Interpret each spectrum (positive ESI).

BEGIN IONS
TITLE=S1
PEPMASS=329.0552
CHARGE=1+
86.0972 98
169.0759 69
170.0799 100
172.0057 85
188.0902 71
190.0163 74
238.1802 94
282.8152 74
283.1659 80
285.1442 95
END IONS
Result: Low-mass fragments fit 86.0972 C5H12N+. Often a marker: 86.0972 (leucine or isoleucine immonium); isomers are possible. Elutes at 5.3 min.

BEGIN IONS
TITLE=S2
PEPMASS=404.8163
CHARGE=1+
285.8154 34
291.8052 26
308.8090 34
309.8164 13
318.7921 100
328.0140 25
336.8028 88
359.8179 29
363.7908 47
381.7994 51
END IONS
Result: Reads as inorganic or metal-containing ion. Confidence 0.80. Elutes at 7.8 min.

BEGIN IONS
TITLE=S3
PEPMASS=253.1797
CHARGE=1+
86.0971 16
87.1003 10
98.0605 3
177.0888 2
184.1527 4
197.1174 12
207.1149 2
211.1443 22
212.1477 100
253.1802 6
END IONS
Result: Mass differences fit C4H8 to 197.1174. Low-mass fragments fit 86.0971 C5H12N+. Often a marker: 86.0971 (leucine or isoleucine immonium); isomers are possible. Elutes at 6.2 min.

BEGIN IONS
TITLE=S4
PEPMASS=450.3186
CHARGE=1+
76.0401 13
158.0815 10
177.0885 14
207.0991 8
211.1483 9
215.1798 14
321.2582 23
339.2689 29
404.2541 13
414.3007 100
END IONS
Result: Low-mass fragments fit 158.0815 C7H12NO3+. Elutes at 6.3 min.

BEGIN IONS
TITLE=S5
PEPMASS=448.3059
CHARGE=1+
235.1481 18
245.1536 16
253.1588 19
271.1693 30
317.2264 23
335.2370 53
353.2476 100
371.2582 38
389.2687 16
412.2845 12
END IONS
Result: Ion formula probably C26H42NO5+. Confidence 0.79. Elutes at 5.6 min.
Fragment ions: 235.1481 C18H19+; 245.1536 C16H21O2+; 271.1693 C18H23O2+ loss of C8H19NO3; 317.2264 C24H29+ loss of C2H13NO5; 335.2370 C24H31O+ loss of C2H11NO4; 353.2476 C24H33O2+ loss of C2H9NO3; 371.2582 C24H35O3+ loss of C2H7NO2; 389.2687 C24H37O4+ loss of C2H5NO; 412.2845 C26H38NO3+ loss of 2 H2O

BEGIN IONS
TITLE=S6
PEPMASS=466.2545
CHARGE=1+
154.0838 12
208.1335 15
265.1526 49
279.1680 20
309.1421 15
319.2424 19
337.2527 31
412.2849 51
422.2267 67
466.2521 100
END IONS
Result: C21H37N3NaO7+; most likely C21H37N3O7 as [M+Na]+. No structure assigned. Confidence 0.78. Elutes at 6.0 min.
Fragment ions: 154.0838 C6H13NNaO2+; 208.1335 C12H18NO2+; 265.1526 C12H22N2NaO3+; 279.1680 C13H24N2NaO3+ loss of C8H13NO4; 309.1421 C13H22N2NaO5+ loss of C8H15NO2; 422.2267 C19H33N3NaO6+ loss of C2H4O; 466.2521 C21H37N3NaO7+ (precursor)

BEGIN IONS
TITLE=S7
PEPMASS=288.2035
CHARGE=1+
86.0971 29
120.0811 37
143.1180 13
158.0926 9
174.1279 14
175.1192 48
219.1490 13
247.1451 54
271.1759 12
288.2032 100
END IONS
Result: C12H26N5O3+; most likely C12H25N5O3 as [M+H]+. No structure assigned. Confidence 0.98. Elutes at 8.5 min.
Fragment ions: 86.0971 C5H12N+; 120.0811 C8H10N+ loss of C4H16N4O3; 143.1180 C7H15N2O+ loss of C5H11N3O2; 158.0926 C6H12N3O2+ loss of C6H14N2O; 175.1192 C6H15N4O2+ loss of C6H11NO; 219.1490 C11H17N5+•; 271.1759 C12H23N4O3+ loss of NH3; 288.2032 C12H26N5O3+ (precursor)

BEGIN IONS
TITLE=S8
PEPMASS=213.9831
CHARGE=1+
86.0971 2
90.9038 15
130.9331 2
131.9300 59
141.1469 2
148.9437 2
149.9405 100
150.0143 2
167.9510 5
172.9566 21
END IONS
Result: Reads as inorganic or metal-containing ion. Confidence 0.80. Elutes at 8.3 min.

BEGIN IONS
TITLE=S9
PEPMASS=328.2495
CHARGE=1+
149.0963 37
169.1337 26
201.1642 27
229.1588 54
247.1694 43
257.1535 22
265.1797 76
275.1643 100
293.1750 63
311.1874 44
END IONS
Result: No annotation. Elutes at 6.0 min.

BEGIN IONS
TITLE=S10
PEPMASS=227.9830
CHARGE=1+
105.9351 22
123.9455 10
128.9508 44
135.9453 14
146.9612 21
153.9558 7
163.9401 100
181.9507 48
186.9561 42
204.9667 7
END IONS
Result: Reads as inorganic or metal-containing ion. Confidence 0.80. Elutes at 5.7 min.

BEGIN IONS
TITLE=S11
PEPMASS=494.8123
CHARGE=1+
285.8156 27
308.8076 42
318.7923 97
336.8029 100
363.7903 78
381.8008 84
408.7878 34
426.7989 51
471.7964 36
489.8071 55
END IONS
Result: Reads as inorganic or metal-containing ion. Confidence 0.80. Elutes at 6.6 min.

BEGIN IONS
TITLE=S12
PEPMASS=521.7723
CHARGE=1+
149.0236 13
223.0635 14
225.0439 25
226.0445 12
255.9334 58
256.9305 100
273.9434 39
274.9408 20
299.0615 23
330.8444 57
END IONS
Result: Reads as inorganic or metal-containing ion. Confidence 0.80. Elutes at 7.6 min.

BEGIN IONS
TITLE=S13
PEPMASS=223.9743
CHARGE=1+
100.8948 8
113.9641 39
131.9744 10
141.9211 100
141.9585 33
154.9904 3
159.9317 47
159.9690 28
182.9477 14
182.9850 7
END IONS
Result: Reads as inorganic or metal-containing ion. Confidence 0.80. Elutes at 7.5 min.

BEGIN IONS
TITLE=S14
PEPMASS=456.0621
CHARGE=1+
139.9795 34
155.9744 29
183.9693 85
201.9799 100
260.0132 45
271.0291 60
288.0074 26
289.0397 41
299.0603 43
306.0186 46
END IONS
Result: Probably not a sample metabolite as such: iron adduct ion, FeC14H26NO10S+. Confidence 0.72. Elutes at 5.0 min.

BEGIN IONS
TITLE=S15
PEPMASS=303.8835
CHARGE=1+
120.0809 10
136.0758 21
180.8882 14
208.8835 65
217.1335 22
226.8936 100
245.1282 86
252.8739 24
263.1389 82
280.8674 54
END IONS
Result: Not annotated. Elutes at 7.1 min.

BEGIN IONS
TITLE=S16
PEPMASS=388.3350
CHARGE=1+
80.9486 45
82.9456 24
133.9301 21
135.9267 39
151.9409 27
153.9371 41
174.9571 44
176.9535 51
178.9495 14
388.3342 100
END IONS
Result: Not annotated. Elutes at 8.8 min.

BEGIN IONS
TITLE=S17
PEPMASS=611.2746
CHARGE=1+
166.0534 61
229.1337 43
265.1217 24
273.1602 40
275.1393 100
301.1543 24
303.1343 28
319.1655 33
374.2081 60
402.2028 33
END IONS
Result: Not annotated. Elutes at 5.3 min.

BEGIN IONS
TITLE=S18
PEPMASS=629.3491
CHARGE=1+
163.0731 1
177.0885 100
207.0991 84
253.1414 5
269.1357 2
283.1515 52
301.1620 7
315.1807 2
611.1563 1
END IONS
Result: Candidate ion formulas, none certain: C30H54NaO12+, score 0.24. Elutes at 6.1 min.

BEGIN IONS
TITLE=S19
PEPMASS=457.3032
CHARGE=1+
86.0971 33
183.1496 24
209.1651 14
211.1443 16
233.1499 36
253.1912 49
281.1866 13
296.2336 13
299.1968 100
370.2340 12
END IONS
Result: Candidate ion formulas, none certain: C22H41N4O6+, score 0.14. Low-mass fragments fit 86.0971 C5H12N+. Often a marker: 86.0971 (leucine or isoleucine immonium); isomers are possible. Elutes at 5.3 min.

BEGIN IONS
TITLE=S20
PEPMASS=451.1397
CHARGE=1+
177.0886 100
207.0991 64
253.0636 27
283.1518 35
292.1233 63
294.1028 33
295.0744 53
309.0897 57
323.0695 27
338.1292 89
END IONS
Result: No confident match or formula. Elutes at 5.3 min.

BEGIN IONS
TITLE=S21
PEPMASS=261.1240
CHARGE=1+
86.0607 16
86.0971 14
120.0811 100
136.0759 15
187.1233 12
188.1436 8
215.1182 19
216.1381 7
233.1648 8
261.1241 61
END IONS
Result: Likely cyclo(-L-Phe-D-6-Hyp), O=C1C(Cc2ccccc2)N=C(O)C2(O)CCCN12 or a close isomer (C14H16N2O3, [M+H]+). Confidence 0.71. Elutes at 6.7 min.
Fragment ions: 86.0607 C4H8NO+ loss of C10H9NO2; 86.0971 C5H12N+ loss of C9H5NO3; 120.0811 C8H10N+ loss of C6H7NO3; 136.0759 C8H10NO+ loss of C6H7NO2; 187.1233 C12H15N2+ loss of C2H2O3; 215.1182 C13H15N2O+ loss of CH2O2; 261.1241 C14H17N2O3+ (precursor)
Possible structures for C14H16N2O3 [M+H]+ (probability): cyclo(Phe-4-Hyp), O=C1C(Cc2ccccc2)N=C(O)C2CC(O)CN12: 0.30; cyclo(-L-Phe-D-6-Hyp), O=C1C(Cc2ccccc2)N=C(O)C2(O)CCCN12: 0.22; O=C1NC(Cc2ccccc2)C(=O)N2CCC(O)C12: 0.08; 3S-hydroxylcyclo(S-Pro-S-Phe), O=C1NC(Cc2ccccc2)C(=O)N2C(O)CCC12: 0.06; something else: 0.34

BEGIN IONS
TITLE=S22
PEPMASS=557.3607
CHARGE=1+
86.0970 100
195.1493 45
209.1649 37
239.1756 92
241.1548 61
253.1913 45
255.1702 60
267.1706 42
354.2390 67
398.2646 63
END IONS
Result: Low-mass fragments fit 86.0970 C5H12N+. Often a marker: 86.0970 (leucine or isoleucine immonium); isomers are possible. Elutes at 5.7 min.

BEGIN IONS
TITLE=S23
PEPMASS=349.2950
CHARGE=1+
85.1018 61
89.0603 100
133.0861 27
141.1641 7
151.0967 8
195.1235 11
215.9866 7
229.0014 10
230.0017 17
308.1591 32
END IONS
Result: C19H41O5+; most likely C19H40O5 as [M+H]+. No structure assigned. Confidence 0.94. Elutes at 6.7 min.
Fragment ions: 85.1018 C6H13+; 141.1641 C10H21+; 151.0967 C6H15O4+ loss of C13H26O; 195.1235 C8H19O5+ loss of C11H22
Possible structures for C19H40O5 [M+H]+ (probability): CCCCCCCCCCOCCOCCOCCOCC(C)O (in silico): 0.08; CCCCCCCCCCOCC(C)OCCOCCOCCO (in silico): 0.03; CCCCCCCCCCOCCOCCOCCOCCCO (in silico): 0.03; something else: 0.86

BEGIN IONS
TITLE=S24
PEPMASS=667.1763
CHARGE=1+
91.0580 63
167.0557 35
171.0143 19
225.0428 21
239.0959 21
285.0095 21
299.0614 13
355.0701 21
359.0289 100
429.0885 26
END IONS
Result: Reads as siloxane background ion. Confidence 0.95. Elutes at 6.8 min.

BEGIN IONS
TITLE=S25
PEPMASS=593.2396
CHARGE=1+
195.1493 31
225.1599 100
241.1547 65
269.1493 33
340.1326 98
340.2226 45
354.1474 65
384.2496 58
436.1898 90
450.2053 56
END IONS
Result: Not annotated. Elutes at 5.3 min.

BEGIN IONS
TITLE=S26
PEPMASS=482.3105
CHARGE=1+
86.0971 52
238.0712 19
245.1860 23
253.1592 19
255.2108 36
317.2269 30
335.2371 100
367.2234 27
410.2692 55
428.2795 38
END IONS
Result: C26H44NO7+; most likely C26H43NO7 as [M+H]+. No structure assigned. Confidence 0.76. Elutes at 4.9 min.
Fragment ions: 86.0971 C5H12N+; 238.0712 C11H12NO5+; 253.1592 C18H21O+; 255.2108 C19H27+; 317.2269 C24H29+ loss of C2H15NO7; 335.2371 C24H31O+ loss of C2H13NO6; 410.2692 C26H36NO3+ loss of H8O4; 428.2795 C26H38NO4+ loss of 3 H2O

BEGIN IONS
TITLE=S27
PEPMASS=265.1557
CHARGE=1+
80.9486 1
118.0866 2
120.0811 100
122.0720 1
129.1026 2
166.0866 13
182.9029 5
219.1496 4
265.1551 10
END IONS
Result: Likely Phenylalanylvaline, CC(C)C(NC(=O)C(N)Cc1ccccc1)C(=O)O or a close isomer (C14H20N2O3, [M+H]+). Likely class: Carboxylic acids and derivatives. Confidence 0.75. Elutes at 8.0 min.
Fragment ions: 120.0811 C8H10N+ loss of C6H11NO3; 166.0866 C9H12NO2+ loss of C5H9NO; 265.1551 C14H21N2O3+ (precursor)
Possible structures for C14H20N2O3 [M+H]+ (probability): Phenylalanylvaline, CC(C)C(NC(=O)C(N)Cc1ccccc1)C(=O)O: 0.40; something else: 0.60

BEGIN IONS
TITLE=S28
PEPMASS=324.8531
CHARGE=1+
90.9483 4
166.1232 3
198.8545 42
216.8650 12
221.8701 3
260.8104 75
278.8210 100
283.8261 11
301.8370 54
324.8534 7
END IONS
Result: Reads as inorganic or metal-containing ion. Confidence 0.80. Elutes at 6.2 min.

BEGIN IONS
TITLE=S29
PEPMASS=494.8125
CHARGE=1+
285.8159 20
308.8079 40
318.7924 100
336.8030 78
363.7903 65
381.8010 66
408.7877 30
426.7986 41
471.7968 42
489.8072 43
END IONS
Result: Reads as inorganic or metal-containing ion. Confidence 0.80. Elutes at 8.6 min.

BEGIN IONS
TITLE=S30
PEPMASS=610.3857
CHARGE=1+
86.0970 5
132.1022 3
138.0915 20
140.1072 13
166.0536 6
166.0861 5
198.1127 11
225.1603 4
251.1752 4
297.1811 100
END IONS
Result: Candidate ion formulas, none certain: C35H52N3O6+, score 0.22. Low-mass fragments fit 140.1072 C8H14NO+, 138.0915 C8H12NO+, 86.0970 C5H12N+. Elutes at 5.0 min.

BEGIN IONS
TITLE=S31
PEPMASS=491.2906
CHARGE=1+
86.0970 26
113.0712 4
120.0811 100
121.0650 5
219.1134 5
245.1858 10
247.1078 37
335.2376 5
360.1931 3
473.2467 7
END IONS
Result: Candidate ion formulas, none certain: C23H44N2O7P+, score 0.09. Low-mass fragments fit 120.0811 C8H10N+, 86.0970 C5H12N+. Often a marker: 120.0811 (phenylalanine immonium), 86.0970 (leucine or isoleucine immonium); isomers are possible. Elutes at 5.0 min.

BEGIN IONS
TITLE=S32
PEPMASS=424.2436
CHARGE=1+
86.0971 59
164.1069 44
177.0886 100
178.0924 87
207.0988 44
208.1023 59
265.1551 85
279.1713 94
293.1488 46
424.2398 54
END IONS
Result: Low-mass fragments fit 164.1069 C10H14NO+, 86.0971 C5H12N+. Often a marker: 86.0971 (leucine or isoleucine immonium); isomers are possible. Elutes at 5.2 min.

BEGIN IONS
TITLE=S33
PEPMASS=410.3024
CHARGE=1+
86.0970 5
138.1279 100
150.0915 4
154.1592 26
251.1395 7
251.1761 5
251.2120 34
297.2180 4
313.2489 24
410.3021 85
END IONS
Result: Candidate ion formulas, none certain: C22H40N3O4+, score 0.27. Low-mass fragments fit 154.1592 C10H20N+, 138.1279 C9H16N+, 86.0970 C5H12N+. Elutes at 5.3 min.

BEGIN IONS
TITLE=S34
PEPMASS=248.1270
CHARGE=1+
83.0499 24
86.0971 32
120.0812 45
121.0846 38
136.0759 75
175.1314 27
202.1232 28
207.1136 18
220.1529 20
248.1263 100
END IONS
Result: Low-mass fragments fit 136.0759 C8H10NO+, 120.0812 C8H10N+, 86.0971 C5H12N+, 83.0499 C5H7O+. Often a marker: 136.0759 (tyrosine immonium), 120.0812 (phenylalanine immonium), 86.0971 (leucine or isoleucine immonium); isomers are possible. Elutes at 5.0 min.

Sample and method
Instrument: Q Exactive
Method: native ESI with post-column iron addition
Run type: medium control
Medium: iron-supplemented medium
Extract: PPL SPE, not acidified
Dataset: Altermonas Iron Limiting Media Metabolomic Profling
